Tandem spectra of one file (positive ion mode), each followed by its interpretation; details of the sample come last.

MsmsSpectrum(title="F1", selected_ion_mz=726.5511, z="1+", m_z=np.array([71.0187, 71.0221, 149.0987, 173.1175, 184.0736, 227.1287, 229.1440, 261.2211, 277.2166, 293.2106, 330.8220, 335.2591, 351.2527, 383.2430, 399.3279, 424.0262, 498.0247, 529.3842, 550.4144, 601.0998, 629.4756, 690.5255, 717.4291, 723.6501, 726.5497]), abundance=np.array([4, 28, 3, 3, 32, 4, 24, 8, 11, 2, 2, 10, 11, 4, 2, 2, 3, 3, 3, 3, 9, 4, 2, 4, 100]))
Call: Precursor loses 2 H2O to 690.5255. Fragments with one fitting formula: 173.1175 C9H17O3+. RT = 13.6 min

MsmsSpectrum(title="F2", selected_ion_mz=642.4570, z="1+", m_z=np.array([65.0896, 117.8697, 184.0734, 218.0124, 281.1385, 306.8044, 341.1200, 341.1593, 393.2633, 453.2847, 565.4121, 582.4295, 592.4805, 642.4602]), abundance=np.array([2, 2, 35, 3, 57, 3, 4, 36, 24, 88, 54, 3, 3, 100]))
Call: Formula candidates: C33H65NNaO9+, score 0.12. RT = 13.6 min

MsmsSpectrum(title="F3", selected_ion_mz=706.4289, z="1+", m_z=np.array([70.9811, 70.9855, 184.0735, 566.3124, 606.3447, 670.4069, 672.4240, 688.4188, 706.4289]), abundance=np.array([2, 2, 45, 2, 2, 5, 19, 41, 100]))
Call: Tentative composition C35H65NO11P+. RT = 13.6 min.
Annotated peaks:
- 670.4069 = C35H61NO9P+ (loss of 2 H2O)
- 688.4188 = C35H63NO10P+ (loss of H2O)
- 706.4289 = C35H65NO11P+ precursor

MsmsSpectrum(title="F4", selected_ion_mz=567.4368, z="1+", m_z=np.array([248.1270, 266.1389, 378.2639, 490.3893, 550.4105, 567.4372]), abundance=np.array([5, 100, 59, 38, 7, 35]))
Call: Tentative composition C32H59N2O6+. This scan alone may not settle the call. RT = 13.7 min.
Annotated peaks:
- 266.1389 = C14H20NO4+
- 378.2639 = C22H36NO4+
- 490.3893 = C30H52NO4+ (loss of C2H7NO2)
- 550.4105 = C32H56NO6+ (loss of NH3)
- 567.4372 = C32H59N2O6+ precursor

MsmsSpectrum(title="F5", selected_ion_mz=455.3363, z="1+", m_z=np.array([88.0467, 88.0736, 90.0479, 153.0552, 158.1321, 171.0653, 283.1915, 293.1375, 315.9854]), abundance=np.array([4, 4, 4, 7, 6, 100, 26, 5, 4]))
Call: Tentative composition C24H48NaO6+. RT = 13.8 min.
Annotated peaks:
- 153.0552 = C8H9O3+
- 171.0653 = C8H11O4+

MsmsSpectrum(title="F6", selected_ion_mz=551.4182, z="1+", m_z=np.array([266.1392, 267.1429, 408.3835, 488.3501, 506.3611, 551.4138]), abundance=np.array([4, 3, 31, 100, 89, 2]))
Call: Tentative composition C28H60N2O6P+. This scan alone may not settle the call. RT = 13.8 min.
Annotated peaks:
- 408.3835 = C26H50NO2+
- 488.3501 = C26H51NO5P+ (loss of C2H9NO)
- 506.3611 = C26H53NO6P+ (loss of C2H7N)
- 551.4138 = C28H60N2O6P+ precursor

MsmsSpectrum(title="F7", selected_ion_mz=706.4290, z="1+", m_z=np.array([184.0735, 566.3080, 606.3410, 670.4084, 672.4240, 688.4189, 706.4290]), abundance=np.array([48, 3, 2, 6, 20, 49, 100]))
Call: Tentative composition C35H65NO11P+. RT = 13.8 min.
Annotated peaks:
- 566.3080 = C26H49NO10P+
- 670.4084 = C35H61NO9P+ (loss of 2 H2O)
- 688.4189 = C35H63NO10P+ (loss of H2O)
- 706.4290 = C35H65NO11P+ precursor

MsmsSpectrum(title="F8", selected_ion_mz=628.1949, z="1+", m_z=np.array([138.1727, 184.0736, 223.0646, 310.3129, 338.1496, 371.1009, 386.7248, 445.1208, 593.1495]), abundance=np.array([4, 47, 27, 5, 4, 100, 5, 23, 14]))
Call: Likely siloxane background ion. This scan alone may not settle the call. RT = 13.8 min

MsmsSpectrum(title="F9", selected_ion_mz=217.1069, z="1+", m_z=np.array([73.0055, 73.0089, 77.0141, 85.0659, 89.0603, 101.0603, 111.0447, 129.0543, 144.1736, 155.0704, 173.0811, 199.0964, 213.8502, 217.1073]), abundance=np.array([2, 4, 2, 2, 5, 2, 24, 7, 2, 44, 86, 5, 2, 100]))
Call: [M+H]+ of C10H16O5; a weak lead is Lactone G (AA-DEG), O=C1CCCCC(=O)OCCOCCO1 or something close to it. RT = 13.8 min.
Structure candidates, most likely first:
- Lactone G (AA-DEG), O=C1CCCCC(=O)OCCOCCO1 as [M+H]+: 32%
- bis(2-hydroxyethyl) hexanedioate, O=C(CCCCC(=O)OCCO)OCCO as [M+H-H2O]+: 7%
- 6-[2-(2-hydroxyethoxy)ethoxy]-6-oxohexanoic acid, O=C(O)CCCCC(=O)OCCOCCO as [M+H-H2O]+: 6%
- something else: 55%
Annotated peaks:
- 89.0603 = C4H9O2+
- 111.0447 = C6H7O2+
- 129.0543 = C6H9O3+ (loss of C4H8O2)
- 155.0704 = C8H11O3+ (loss of C2H6O2)
- 173.0811 = C8H13O4+ (loss of C2H4O)
- 199.0964 = C10H15O4+ (loss of H2O)
- 217.1073 = C10H17O5+ precursor

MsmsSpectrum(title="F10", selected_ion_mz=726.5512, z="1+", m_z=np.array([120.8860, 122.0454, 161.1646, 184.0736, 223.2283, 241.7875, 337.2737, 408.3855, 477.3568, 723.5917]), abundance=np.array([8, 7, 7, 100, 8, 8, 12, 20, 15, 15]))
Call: Fragments with one fitting formula: 161.1646 C8H21N2O+. Formula candidates: C39H77NNaO9+, score 0.14. RT = 13.9 min

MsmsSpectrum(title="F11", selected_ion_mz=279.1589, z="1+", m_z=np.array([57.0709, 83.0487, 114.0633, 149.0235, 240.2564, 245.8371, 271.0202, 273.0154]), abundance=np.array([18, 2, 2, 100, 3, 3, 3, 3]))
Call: C16H23O4+; most likely C16H22O4 as [M+H]+. No structure assigned. Likely class: Benzene and substituted derivatives. This scan alone may not settle the call. RT = 13.9 min.
Structure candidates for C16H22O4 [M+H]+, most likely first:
- Dibutyl phthalate, CCCCOC(=O)c1ccccc1C(=O)OCCCC: 39%
- Diisobutyl phthalate, CC(C)COC(=O)c1ccccc1C(=O)OCC(C)C: 8%
- MEHP, CCCCC(CC)COC(=O)c1ccccc1C(=O)O: 4%
- Octyl hydrogen phthalate, CCCCCCCCOC(=O)c1ccccc1C(=O)O: 3%
- something else: 46%
Annotated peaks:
- 57.0709 = C4H9+
- 149.0235 = C8H5O3+

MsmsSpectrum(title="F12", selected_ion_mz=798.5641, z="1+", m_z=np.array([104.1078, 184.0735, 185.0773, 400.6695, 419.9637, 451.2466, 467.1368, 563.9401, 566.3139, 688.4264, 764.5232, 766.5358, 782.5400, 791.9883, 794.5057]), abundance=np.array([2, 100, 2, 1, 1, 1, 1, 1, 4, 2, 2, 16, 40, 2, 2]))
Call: C44H81NO9P+; most likely C44H80NO9P as [M+H]+. No structure assigned. Likely class: Glycerophospholipids. RT = 13.9 min.
Annotated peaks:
- 766.5358 = C43H77NO8P+ (loss of CH4O)

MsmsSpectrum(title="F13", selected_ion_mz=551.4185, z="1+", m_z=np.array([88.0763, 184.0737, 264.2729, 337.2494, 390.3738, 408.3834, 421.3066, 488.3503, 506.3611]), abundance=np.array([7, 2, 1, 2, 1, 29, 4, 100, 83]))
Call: Tentative composition C28H60N2O6P+. This scan alone may not settle the call. RT = 14.0 min.
Annotated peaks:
- 88.0763 = C4H10NO+
- 408.3834 = C26H50NO2+
- 488.3503 = C26H51NO5P+ (loss of C2H9NO)
- 506.3611 = C26H53NO6P+ (loss of C2H7N)

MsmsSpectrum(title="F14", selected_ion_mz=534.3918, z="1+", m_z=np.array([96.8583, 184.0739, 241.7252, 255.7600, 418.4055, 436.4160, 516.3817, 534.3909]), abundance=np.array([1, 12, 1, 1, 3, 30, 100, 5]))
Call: Tentatively the lipid CerP 28:1;O2 (C28H56NO6P, [M+H]+). This scan alone may not settle the call. RT = 14.0 min.
Annotated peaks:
- 436.4160 = C28H54NO2+ (loss of H3PO4)
- 516.3817 = C28H55NO5P+ (loss of H2O)
- 534.3909 = C28H57NO6P+ precursor

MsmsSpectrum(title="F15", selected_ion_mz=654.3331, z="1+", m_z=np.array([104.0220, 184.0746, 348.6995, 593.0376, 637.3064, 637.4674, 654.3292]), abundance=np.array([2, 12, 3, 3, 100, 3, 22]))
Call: C33H54NO8P2+; most likely C33H50O8P2 as [M+NH4]+. No structure assigned. This scan alone may not settle the call. RT = 14.0 min.
Structure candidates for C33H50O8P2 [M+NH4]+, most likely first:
- CC(C)(C)c1ccc(OP2(=O)OCC3(CO2)COP(=O)(Oc2ccc(C(C)(C)C)cc2C(C)(C)C)OC3)c(C(C)(C)C)c1: 32%
- CC(C)(C)c1cccc(C(C)(C)C)c1OP1(=O)OCC2(CO1)COP(=O)(Oc1c(C(C)(C)C)cccc1C(C)(C)C)OC2 (in silico): 4%
- something else: 64%
Annotated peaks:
- 637.3064 = C33H51O8P2+ (loss of NH3)
- 654.3292 = C33H54NO8P2+ precursor

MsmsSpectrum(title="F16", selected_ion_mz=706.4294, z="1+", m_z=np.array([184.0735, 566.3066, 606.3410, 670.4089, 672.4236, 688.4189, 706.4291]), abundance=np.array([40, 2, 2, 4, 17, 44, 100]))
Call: Tentative composition C35H65NO11P+. RT = 14.0 min.
Annotated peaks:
- 670.4089 = C35H61NO9P+ (loss of 2 H2O)
- 688.4189 = C35H63NO10P+ (loss of H2O)
- 706.4291 = C35H65NO11P+ precursor

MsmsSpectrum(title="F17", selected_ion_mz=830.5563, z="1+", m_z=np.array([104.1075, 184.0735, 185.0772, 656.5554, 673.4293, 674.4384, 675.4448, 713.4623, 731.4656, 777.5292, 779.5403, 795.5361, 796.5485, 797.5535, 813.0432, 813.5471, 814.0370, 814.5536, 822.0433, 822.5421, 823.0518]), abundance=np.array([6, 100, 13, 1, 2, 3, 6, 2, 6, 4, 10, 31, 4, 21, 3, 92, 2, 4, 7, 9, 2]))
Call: Tentative composition C44H81NO11P+. RT = 14.0 min

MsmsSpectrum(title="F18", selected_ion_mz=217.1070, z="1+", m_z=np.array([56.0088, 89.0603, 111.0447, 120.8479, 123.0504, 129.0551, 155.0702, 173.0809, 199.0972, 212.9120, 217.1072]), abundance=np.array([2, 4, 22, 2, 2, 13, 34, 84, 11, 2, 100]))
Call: [M+H]+ of C10H16O5; a weak lead is Lactone G (AA-DEG), O=C1CCCCC(=O)OCCOCCO1 or something close to it. RT = 14.0 min.
Structure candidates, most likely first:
- Lactone G (AA-DEG), O=C1CCCCC(=O)OCCOCCO1 as [M+H]+: 32%
- bis(2-hydroxyethyl) hexanedioate, O=C(CCCCC(=O)OCCO)OCCO as [M+H-H2O]+: 7%
- 6-[2-(2-hydroxyethoxy)ethoxy]-6-oxohexanoic acid, O=C(O)CCCCC(=O)OCCOCCO as [M+H-H2O]+: 6%
- something else: 55%
Annotated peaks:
- 89.0603 = C4H9O2+
- 111.0447 = C6H7O2+
- 129.0551 = C6H9O3+ (loss of C4H8O2)
- 155.0702 = C8H11O3+ (loss of C2H6O2)
- 173.0809 = C8H13O4+ (loss of C2H4O)
- 199.0972 = C10H15O4+ (loss of H2O)
- 217.1072 = C10H17O5+ precursor

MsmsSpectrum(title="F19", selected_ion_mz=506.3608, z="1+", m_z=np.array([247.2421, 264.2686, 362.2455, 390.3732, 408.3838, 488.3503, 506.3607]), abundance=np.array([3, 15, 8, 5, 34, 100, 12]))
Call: C26H53NO6P+; most likely C26H52NO6P as [M+H]+. No structure assigned. Likely class: Sphingolipids. RT = 14.0 min.
Annotated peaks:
- 264.2686 = C18H34N+
- 362.2455 = C18H37NO4P+
- 408.3838 = C26H50NO2+ (loss of H3PO4)
- 488.3503 = C26H51NO5P+ (loss of H2O)
- 506.3607 = C26H53NO6P+ precursor

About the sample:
MS platform: Q Exactive
Preparation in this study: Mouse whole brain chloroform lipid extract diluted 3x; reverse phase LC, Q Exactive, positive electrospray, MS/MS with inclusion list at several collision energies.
Run details: material: lipid standard mix; run type: standard
Data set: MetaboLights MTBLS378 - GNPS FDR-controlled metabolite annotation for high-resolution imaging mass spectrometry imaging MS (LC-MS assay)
Tags: GNPS Metabolomics MetaboLights
